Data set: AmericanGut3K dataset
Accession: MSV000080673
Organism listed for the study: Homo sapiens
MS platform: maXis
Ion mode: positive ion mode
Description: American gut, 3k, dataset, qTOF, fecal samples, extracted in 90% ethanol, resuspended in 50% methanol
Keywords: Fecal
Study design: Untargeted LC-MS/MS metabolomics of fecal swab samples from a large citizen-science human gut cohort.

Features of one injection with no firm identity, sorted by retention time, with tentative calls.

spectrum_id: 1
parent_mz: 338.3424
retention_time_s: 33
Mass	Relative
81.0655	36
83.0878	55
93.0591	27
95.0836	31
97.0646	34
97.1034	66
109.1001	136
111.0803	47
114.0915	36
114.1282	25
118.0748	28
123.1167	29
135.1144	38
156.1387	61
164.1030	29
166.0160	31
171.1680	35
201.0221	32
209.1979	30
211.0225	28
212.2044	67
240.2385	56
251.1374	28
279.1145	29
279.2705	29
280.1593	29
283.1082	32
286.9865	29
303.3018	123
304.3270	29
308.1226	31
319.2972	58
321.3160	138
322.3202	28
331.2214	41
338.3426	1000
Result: Probably FA 22:1 amide, C22H43NO, as [M+H]+.

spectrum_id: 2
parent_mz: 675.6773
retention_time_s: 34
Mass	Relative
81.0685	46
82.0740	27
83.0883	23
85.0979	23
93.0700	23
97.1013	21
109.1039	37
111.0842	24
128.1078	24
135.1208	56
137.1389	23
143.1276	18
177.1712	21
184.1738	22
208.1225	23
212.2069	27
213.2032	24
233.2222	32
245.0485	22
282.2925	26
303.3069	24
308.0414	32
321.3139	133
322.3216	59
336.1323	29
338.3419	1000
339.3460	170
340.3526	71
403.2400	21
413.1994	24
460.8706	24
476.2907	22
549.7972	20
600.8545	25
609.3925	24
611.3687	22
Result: Best ion formula, uncertain: C44H87N2O2+.
Assigned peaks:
321.3139 = C22H41O+
338.3419 = C22H44NO+

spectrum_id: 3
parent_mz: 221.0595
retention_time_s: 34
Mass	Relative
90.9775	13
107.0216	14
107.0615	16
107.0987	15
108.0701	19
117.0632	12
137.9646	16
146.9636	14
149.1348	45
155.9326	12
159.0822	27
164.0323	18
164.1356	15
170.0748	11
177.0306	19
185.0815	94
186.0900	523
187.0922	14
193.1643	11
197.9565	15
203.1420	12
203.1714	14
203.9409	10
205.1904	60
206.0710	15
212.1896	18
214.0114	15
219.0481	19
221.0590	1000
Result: Best ion formula, uncertain: C10H10ClN4+. This spectrum alone may not be enough to confirm it.
Ranked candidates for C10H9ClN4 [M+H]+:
4-N-(6-chloropyridazin-3-yl)benzene-1,4-diamine, Nc1ccc(Nc2ccc(Cl)nn2)cc1 0.18
4-N-(5-chloropyrimidin-2-yl)benzene-1,4-diamine, Nc1ccc(Nc2ncc(Cl)cn2)cc1 0.03
something else 0.79
Assigned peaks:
185.0815 = C10H9N4+ (loss of HCl)
186.0900 = C10H10N4+•
221.0590 = precursor

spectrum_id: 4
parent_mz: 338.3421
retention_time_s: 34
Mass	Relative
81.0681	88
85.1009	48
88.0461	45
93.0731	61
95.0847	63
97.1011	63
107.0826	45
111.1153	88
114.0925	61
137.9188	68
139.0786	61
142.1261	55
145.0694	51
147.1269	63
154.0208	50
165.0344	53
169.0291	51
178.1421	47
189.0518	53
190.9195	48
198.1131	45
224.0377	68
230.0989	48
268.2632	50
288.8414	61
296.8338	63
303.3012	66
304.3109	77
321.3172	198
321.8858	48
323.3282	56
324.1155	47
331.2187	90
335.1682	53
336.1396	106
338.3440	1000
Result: By mass alone: 97.1011 C7H13+, 95.0847 C7H11+, 85.1009 C6H13+. Formula: undetermined. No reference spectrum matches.

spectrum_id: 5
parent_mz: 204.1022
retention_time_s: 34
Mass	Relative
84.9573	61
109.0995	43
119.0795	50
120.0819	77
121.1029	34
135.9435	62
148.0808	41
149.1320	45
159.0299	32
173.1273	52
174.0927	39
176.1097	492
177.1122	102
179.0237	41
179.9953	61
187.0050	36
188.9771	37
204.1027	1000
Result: Best ion formula, uncertain: C12H14NO2+. This scan alone may not settle the call.

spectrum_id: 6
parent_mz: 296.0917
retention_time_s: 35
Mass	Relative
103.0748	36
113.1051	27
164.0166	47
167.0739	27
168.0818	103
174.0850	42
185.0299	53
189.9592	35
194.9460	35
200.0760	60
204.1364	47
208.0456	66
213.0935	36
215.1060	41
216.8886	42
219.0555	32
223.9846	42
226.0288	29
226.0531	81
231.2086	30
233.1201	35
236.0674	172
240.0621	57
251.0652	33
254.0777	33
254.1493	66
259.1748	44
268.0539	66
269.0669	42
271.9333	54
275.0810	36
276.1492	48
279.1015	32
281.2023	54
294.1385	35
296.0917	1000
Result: Best ion formula, uncertain: C17H14NO4+.

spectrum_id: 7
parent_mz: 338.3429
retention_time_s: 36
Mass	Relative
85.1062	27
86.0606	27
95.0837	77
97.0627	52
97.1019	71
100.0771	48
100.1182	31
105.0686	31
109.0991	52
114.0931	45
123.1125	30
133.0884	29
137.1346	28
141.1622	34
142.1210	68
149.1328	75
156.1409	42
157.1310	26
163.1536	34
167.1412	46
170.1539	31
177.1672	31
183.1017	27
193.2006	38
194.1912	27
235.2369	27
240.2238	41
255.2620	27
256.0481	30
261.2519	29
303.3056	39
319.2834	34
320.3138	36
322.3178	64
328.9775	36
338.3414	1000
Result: Ion formula C22H44NO+; adduct and structure open. This scan alone may not settle the call.

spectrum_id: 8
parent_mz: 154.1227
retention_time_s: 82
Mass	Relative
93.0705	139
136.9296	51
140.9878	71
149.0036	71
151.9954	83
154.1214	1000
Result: Ion formula C9H16NO+; adduct and structure open.

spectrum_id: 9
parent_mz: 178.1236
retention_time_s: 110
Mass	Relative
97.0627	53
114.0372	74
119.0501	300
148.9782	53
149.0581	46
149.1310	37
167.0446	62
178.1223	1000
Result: Ion formula C11H16NO+; adduct and structure open. This scan alone may not settle the call.

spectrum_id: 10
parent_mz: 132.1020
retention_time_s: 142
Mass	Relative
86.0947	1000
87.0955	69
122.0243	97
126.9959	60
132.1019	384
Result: Ion formula C6H14NO2+; adduct and structure open. This scan alone may not settle the call.

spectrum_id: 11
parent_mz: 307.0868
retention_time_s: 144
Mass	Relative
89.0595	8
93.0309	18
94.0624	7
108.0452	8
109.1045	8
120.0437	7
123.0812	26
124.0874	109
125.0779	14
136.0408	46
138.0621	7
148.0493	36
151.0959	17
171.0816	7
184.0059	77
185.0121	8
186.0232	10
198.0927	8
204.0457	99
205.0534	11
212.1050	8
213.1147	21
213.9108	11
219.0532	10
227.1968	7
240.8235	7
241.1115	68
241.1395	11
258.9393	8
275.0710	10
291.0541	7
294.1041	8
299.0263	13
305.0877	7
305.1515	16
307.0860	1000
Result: Tentatively Cc1cc(C)nc(NS(=O)(=O)c2ccc(NC=O)cc2)n1 (C13H14N4O3S, [M+H]+). Class: Benzene and substituted derivatives.
Ranked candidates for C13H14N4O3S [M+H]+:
Cc1cc(C)nc(NS(=O)(=O)c2ccc(NC=O)cc2)n1 0.70
something else 0.30
Assigned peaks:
120.0437 = C7H6NO+ (loss of C6H9N3O2S)
123.0812 = C8H11O+ (loss of C5H4N4O2S)
124.0874 = C6H10N3+ (loss of C7H5NO3S)
148.0493 = C7H6N3O+ (loss of C6H9NO2S)
184.0059 = C7H6NO3S+ (loss of C6H9N3)
204.0457 = C9H8N4S+•
205.0534 = C9H9N4S+ (loss of C4H6O3)
219.0532 = C6H11N4O3S+ (loss of C7H4)
291.0541 = C12H11N4O3S+ (loss of CH4)
307.0860 = precursor

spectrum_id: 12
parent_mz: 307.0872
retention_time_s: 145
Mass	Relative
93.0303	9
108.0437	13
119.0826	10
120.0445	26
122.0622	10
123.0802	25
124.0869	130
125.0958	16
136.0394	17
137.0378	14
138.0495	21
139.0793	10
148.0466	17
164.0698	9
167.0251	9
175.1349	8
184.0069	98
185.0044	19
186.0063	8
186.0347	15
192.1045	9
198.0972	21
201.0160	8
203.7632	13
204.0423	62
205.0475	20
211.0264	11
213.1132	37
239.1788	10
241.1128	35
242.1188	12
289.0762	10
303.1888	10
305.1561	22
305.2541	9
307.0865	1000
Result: Tentatively Cc1cc(C)nc(NS(=O)(=O)c2ccc(NC=O)cc2)n1 (C13H14N4O3S, [M+H]+). Class: Benzene and substituted derivatives.
Ranked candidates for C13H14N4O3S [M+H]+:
Cc1cc(C)nc(NS(=O)(=O)c2ccc(NC=O)cc2)n1 0.69
something else 0.31
Assigned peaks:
108.0437 = C6H6NO+ (loss of C7H9N3O2S)
120.0445 = C7H6NO+ (loss of C6H9N3O2S)
123.0802 = C8H11O+ (loss of C5H4N4O2S)
124.0869 = C6H10N3+ (loss of C7H5NO3S)
136.0394 = C7H6NO2+ (loss of C6H9N3OS)
138.0495 = C8H10S+•
164.0698 = C9H10NO2+ (loss of C4H5N3OS)
184.0069 = C7H6NO3S+ (loss of C6H9N3)
186.0347 = C8H10O3S+•
213.1132 = C12H13N4+ (loss of CH2O3S)
289.0762 = C13H13N4O2S+ (loss of H2O)
307.0865 = precursor

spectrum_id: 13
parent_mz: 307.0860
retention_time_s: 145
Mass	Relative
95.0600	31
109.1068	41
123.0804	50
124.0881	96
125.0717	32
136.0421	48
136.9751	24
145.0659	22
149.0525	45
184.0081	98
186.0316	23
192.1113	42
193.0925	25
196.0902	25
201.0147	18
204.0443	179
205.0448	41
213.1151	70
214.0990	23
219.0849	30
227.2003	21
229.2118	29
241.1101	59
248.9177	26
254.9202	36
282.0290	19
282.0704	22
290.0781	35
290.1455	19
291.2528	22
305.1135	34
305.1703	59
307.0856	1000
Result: Ion C13H15N4O3S+, likely [M+H]+ of C13H14N4O3S; structure open.

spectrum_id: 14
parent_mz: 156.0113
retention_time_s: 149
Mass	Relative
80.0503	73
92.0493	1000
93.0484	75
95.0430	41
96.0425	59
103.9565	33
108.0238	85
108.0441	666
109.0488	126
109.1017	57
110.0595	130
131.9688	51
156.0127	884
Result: Candidate ion formulas, none certain: C6H6NO2S+ (47% of fragment height). If C6H6NO2S+: peaks explained: 108.0441 C6H6NO+, 92.0493 C6H6N+, 80.0503 C5H6N+. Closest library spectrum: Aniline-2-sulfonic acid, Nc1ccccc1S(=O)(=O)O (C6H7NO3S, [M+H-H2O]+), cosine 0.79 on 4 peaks; too weak to name it.

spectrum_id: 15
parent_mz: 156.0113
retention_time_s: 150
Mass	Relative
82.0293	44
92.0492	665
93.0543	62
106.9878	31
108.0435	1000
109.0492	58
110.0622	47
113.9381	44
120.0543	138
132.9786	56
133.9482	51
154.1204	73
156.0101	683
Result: Likely Sulfanilic acid, Nc1ccc(S(=O)(=O)O)cc1 (C6H7NO3S, [M+H-H2O]+).
Ranked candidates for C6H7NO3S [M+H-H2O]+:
Sulfanilic acid, Nc1ccc(S(=O)(=O)O)cc1 0.85
something else 0.15
Assigned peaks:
82.0293 = C4H4NO+ (loss of C2H2OS)
92.0492 = C6H6N+ (loss of O2S)
108.0435 = C6H6NO+ (loss of OS)
156.0101 = precursor

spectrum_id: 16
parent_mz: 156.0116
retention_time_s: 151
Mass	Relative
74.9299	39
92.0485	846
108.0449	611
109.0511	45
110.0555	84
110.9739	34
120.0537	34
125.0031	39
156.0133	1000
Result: Candidate ion formulas, none certain: C6H6NO2S+ (57% of fragment height). If C6H6NO2S+: main product ions: 108.0449 C6H6NO+, 92.0485 C6H6N+. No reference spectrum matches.
